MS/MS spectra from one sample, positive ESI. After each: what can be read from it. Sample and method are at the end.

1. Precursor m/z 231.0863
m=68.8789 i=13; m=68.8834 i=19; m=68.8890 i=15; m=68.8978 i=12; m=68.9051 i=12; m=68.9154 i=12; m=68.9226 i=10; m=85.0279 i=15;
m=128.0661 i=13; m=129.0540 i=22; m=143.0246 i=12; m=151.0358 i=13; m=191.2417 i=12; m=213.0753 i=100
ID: Ion formula probably C10H15O6+. Some main peaks are unassigned, so the spectrum may be mixed. Retention 151 s.

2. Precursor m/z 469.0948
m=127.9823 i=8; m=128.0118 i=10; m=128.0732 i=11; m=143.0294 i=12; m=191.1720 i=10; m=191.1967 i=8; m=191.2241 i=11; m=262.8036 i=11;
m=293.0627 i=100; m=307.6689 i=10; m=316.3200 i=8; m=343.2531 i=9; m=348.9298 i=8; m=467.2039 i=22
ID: Losses from the precursor: C6H8O6 to 293.0627. No formula scored well. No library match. Retention 141 s.

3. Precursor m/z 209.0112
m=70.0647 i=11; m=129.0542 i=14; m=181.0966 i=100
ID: Losses from the precursor: SO3 to 129.0542. No formula scored well. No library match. Retention 147 s.

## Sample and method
Species: Homo sapiens
Mass spectrometer: LTQ Orbitrap
Material: urine
Time: 48 h
Treatment: bilberry (Vaccinium myrtillus) supplement
Method: positive ionization, DDA, LTQ Orbitrap
Project: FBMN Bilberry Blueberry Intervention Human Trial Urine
